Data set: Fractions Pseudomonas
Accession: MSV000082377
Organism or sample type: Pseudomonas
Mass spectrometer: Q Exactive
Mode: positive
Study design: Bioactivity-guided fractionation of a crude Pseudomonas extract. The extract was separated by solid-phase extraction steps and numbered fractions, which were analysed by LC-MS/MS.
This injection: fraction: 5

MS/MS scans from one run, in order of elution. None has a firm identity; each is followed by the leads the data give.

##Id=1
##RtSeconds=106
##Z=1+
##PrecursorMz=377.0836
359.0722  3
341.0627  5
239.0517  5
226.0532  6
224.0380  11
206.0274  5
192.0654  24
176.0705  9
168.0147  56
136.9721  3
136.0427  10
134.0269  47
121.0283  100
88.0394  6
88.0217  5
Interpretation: Likely formula C14H20N2O6S2 ([M+H]+, ion C14H21N2O6S2+). Estimated probability 0.87.
Fragment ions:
- 88.0217 C3H6NS+
- 88.0394 C3H6NO2+
- 121.0283 C7H5O2+
- 134.0269 C4H8NO2S+
- 136.0427 C4H10NO2S+
- 168.0147 C4H10NO2S2+
- 176.0705 C10H10NO2+
- 192.0654 C10H10NO3+
- 206.0274 C10H8NO2S+
- 224.0380 C10H10NO3S+
- 226.0532 C10H12NO3S+
- 239.0517 C7H15N2O3S2+
- 341.0627 C14H17N2O4S2+ (2 H2O lost)

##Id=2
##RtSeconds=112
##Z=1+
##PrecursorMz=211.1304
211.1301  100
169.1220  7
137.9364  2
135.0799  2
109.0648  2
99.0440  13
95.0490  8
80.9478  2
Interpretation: Ion formula probably C10H20NaO3+. Estimated probability 0.58.
Candidates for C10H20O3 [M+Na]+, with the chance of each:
- Promoxolane, CC(C)C1(C(C)C)OCC(CO)O1 (0.25)
- not listed (0.75)
Fragment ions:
- 95.0490 C6H7O+
- 99.0440 C5H7O2+
- 109.0648 C7H9O+
- 169.1220 C10H17O2+ (H3NaO lost)
- 211.1301 C10H20NaO3+ (precursor)

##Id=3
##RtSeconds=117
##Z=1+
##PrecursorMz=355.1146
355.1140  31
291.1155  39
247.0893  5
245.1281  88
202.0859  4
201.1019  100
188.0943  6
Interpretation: Candidate ion formulas, none certain: C16H23N2O3S2+, score 0.52. The first would be C16H22N2O3S2 as [M+H]+. Assuming C16H23N2O3S2+: fragments: 291.1155 C15H19N2O2S+, 247.0893 C13H15N2OS+, 245.1281 C14H17N2O2+, 202.0859 C12H12NO2+, 201.1019 C12H13N2O+.

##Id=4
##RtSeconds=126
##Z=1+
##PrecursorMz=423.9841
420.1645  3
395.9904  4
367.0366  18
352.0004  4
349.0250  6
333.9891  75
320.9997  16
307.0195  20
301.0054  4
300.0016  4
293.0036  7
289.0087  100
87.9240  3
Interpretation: Candidate ion formulas, none certain: C17H15BrNO5S+, score 0.13.

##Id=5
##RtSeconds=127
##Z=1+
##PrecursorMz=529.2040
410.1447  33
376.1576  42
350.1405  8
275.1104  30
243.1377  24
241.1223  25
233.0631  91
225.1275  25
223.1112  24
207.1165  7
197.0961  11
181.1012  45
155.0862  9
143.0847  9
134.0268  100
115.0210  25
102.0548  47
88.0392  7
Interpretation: Small ions: 155.0862 C12H11+, 143.0847 C11H11+, 102.0548 C4H8NO2+, 88.0392 C3H6NO2+.

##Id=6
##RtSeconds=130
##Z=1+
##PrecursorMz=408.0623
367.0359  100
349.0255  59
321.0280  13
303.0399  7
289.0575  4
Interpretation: Candidate ion formulas, none certain: C14H19ClN3O7S+, score 0.16.

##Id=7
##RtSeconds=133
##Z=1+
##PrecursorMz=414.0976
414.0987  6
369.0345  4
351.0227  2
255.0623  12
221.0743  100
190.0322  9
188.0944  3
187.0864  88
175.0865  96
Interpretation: Candidate ion formulas, none certain: C16H20N3O8S+, score 0.28.

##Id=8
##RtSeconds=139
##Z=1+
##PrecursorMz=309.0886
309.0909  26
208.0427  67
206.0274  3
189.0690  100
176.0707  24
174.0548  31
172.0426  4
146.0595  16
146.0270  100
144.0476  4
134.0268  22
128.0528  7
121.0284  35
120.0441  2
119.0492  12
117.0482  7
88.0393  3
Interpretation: Reads as calcium adduct ion (CaC14H18N2O2Na+). Estimated probability 0.51.

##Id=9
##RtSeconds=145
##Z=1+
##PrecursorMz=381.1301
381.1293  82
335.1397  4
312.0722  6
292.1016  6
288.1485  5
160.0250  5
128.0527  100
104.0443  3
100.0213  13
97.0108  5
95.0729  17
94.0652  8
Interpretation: Candidate ion formulas, none certain: C18H25N2O3S2+, score 0.55. The first would be C18H24N2O3S2 as [M+H]+. Assuming C18H25N2O3S2+: peaks explained: 312.0722 C14H18NO3S2+, 292.1016 C15H18NO3S+, 160.0250 C6H10NS2+, 128.0527 C6H10NS+, 100.0213 C4H6NS+, 97.0108 C5H5S+, 94.0652 C6H8N+.

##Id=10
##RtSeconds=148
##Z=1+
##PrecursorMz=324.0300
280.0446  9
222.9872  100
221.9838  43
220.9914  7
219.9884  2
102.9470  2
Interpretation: Likely inorganic or metal-containing ion. Estimated probability 0.80.

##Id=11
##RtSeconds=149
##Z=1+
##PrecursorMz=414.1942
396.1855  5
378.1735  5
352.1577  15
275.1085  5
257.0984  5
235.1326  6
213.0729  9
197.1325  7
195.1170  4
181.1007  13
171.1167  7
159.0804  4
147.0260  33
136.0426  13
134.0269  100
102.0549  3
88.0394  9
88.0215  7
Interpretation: Candidate ion formulas, none certain: C20H32NO6S+, score 0.60. Assuming C20H32NO6S+: fragment formulas: 396.1855 C20H30NO5S+, 378.1735 C20H28NO4S+, 352.1577 C18H26NO4S+, 235.1326 C14H19O3+, 213.0729 C14H13S+, 197.1325 C15H17+, 181.1007 C14H13+, 171.1167 C13H15+, 159.0804 C11H11O+, 147.0260 C9H7S+, 136.0426 C4H10NO2S+, 134.0269 C4H8NO2S+, 88.0394 C3H6NO2+, 88.0215 C3H6NS+.

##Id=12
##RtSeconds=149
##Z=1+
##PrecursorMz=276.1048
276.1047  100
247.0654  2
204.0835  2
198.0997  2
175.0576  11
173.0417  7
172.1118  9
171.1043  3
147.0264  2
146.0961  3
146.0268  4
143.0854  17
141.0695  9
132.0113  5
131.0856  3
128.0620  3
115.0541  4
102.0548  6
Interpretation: Ion formula probably C15H18NO2S+. Estimated probability 0.52.
Fragment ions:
- 102.0548 C4H8NO2+
- 115.0541 C9H7+
- 128.0620 C10H8+•
- 131.0856 C10H11+
- 132.0113 C4H6NO2S+
- 141.0695 C11H9+
- 143.0854 C11H11+
- 146.0268 C5H8NO2S+
- 146.0961 C10H12N+
- 147.0264 C9H7S+
- 171.1043 C12H13N+•
- 172.1118 C12H14N+
- 173.0417 C11H9S+
- 175.0576 C11H11S+
- 204.0835 C12H14NS+ (C3H4O2 lost)
- 247.0654 C13H13NO2S+•
- 276.1047 C15H18NO2S+ (precursor)

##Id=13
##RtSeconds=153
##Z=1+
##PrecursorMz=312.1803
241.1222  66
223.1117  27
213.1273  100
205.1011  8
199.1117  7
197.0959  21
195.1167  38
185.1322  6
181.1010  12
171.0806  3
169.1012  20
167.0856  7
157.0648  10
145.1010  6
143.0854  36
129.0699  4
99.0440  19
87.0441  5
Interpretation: Likely formula C16H22O5 ([M+NH4]+, ion C16H26NO5+). Estimated probability 0.86.
Fragment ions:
- 87.0441 C4H7O2+
- 99.0440 C5H7O2+
- 129.0699 C10H9+
- 143.0854 C11H11+
- 145.1010 C11H13+
- 157.0648 C11H9O+
- 167.0856 C13H11+
- 169.1012 C13H13+
- 181.1010 C14H13+
- 185.1322 C14H17+
- 195.1167 C15H15+
- 197.0959 C14H13O+
- 199.1117 C14H15O+
- 213.1273 C15H17O+ (CH9NO4 lost)
- 223.1117 C16H15O+ (H11NO4 lost)
- 241.1222 C16H17O2+ (H9NO3 lost)

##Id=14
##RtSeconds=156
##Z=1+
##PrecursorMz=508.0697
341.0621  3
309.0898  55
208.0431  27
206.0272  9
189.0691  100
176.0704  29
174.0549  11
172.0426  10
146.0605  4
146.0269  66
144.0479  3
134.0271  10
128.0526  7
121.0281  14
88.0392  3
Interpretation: Candidate ion formulas, none certain: C25H18NO9S+, score 0.11.

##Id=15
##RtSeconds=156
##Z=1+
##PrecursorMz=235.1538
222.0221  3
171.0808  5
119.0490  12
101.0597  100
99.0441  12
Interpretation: Ion formula probably C11H23O5+. Estimated probability 0.61.
Fragment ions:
- 99.0441 C5H7O2+
- 101.0597 C5H9O2+
- 119.0490 C8H7O+

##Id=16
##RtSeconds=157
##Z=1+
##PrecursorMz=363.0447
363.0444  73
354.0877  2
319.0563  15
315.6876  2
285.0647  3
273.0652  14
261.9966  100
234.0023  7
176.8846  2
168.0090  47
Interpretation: Ion formula probably C14H16N2NaO4S2+. Another ion of the same compound would help confirm this. Estimated probability 0.59.
Fragment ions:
- 168.0090 C5H7NNaO2S+
- 234.0023 C9H9NNaOS2+
- 261.9966 C10H9NNaO2S2+
- 363.0444 C14H16N2NaO4S2+ (precursor)

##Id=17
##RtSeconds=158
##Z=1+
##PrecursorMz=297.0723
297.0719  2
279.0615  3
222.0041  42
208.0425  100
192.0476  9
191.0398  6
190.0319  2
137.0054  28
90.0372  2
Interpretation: Ion formula probably C13H17N2O2S2+. Estimated probability 0.84.
Fragment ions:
- 137.0054 C7H5OS+
- 192.0476 C10H10NOS+
- 208.0425 C10H10NO2S+ (C3H7NS lost)
- 222.0041 C10H8NOS2+ (C3H9NO lost)
- 297.0719 C13H17N2O2S2+ (precursor)

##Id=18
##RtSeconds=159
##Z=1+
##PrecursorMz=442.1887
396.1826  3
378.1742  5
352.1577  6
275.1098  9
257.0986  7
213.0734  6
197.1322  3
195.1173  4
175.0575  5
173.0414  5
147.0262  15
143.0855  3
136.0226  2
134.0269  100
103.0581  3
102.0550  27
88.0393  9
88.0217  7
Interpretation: Candidate ion formulas, none certain: C21H32NO7S+, score 0.83. The first would be C21H31NO7S as [M+H]+. Assuming C21H32NO7S+: assigned ions: 378.1742 C20H28NO4S+, 352.1577 C18H26NO4S+, 275.1098 C16H19O2S+, 213.0734 C14H13S+, 195.1173 C15H15+, 175.0575 C11H11S+, 173.0414 C11H9S+, 147.0262 C9H7S+, 134.0269 C4H8NO2S+, 102.0550 C4H8NO2+, 88.0393 C3H6NO2+, 88.0217 C3H6NS+.

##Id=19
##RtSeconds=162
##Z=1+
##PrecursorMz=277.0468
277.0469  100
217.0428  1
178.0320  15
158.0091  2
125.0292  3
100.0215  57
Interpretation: Ion formula probably C13H13N2OS2+. Estimated probability 0.62.
Fragment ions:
- 100.0215 C4H6NS+
- 158.0091 C6H8NS2+
- 178.0320 C9H8NOS+ (C4H5NS lost)
- 277.0469 C13H13N2OS2+ (precursor)

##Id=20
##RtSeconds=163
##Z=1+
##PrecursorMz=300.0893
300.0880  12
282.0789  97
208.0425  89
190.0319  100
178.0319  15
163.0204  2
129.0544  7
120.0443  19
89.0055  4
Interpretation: Likely formula C13H17NO5S ([M+H]+, ion C13H18NO5S+). Estimated probability 0.90.
Fragment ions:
- 120.0443 C7H6NO+
- 129.0544 C6H9O3+
- 178.0319 C9H8NOS+
- 190.0319 C10H8NOS+
- 208.0425 C10H10NO2S+ (C3H8O3 lost)
- 282.0789 C13H16NO4S+ (H2O lost)
- 300.0880 C13H18NO5S+ (precursor)

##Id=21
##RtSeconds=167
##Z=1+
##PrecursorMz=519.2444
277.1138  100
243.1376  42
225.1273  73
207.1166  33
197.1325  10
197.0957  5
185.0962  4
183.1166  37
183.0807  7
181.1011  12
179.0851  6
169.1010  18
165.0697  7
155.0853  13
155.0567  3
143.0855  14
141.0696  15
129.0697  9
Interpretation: Ion formula probably C25H35N4O8+. Estimated probability 0.82.
Fragment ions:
- 129.0697 C10H9+
- 141.0696 C11H9+
- 143.0855 C11H11+
- 155.0853 C12H11+
- 165.0697 C13H9+
- 169.1010 C13H13+
- 179.0851 C14H11+
- 181.1011 C14H13+
- 183.0807 C13H11O+
- 183.1166 C14H15+
- 197.0957 C14H13O+
- 197.1325 C15H17+
- 207.1166 C16H15+
- 225.1273 C16H17O+
- 243.1376 C16H19O2+
- 277.1138 C9H17N4O6+

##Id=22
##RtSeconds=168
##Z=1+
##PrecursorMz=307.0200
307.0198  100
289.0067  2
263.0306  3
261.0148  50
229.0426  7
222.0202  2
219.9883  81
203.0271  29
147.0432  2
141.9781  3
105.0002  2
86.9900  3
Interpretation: [M+H]+ of C13H10N2O3S2; a weak lead is O=C(O)C1CSC(c2csc(-c3ccccc3O)n2)=N1 or something close to it. Class: Carboxylic acids and derivatives. Estimated probability 0.52.
Candidates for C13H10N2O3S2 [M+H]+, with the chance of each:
- O=C(O)C1CSC(c2csc(-c3ccccc3O)n2)=N1 (0.33)
- C=COc1ccc2nc(C3=NC(C(=O)O)CS3)sc2c1 (0.06)
- O=C(O)C1CSC(C=Cc2nc3ccc(O)cc3s2)=N1 (0.03)
- not listed (0.58)
Fragment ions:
- 203.0271 C10H7N2OS+
- 219.9883 C10H6NOS2+ (C3H5NO2 lost)
- 229.0426 C12H9N2OS+ (CH2O2S lost)
- 261.0148 C12H9N2OS2+ (CH2O2 lost)
- 263.0306 C12H11N2OS2+ (CO2 lost)
- 307.0198 C13H11N2O3S2+ (precursor)

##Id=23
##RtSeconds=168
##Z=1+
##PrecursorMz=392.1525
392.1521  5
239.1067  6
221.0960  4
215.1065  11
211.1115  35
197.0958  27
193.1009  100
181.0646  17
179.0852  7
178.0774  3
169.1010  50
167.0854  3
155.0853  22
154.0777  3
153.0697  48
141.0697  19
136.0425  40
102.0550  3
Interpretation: Candidate ion formulas, none certain: C20H26NO5S+, score 0.81. Assuming C20H26NO5S+: fragments: 239.1067 C16H15O2+, 221.0960 C16H13O+, 215.1065 C14H15O2+, 211.1115 C15H15O+, 197.0958 C14H13O+, 193.1009 C15H13+, 181.0646 C13H9O+, 179.0852 C14H11+, 169.1010 C13H13+, 155.0853 C12H11+, 153.0697 C12H9+, 141.0697 C11H9+, 136.0425 C4H10NO2S+.

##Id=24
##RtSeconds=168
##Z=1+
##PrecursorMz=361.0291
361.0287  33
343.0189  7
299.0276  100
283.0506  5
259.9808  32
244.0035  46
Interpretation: Candidate ion formulas, none certain: C14H14N2NaO4S2+, score 0.13.

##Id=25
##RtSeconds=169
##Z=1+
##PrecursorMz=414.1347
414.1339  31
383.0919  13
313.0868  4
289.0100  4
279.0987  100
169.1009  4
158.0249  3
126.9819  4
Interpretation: Neutral losses: CH5N to 383.0919. Candidate ion formulas, none certain: C20H25NNaO5S+, score 0.34.
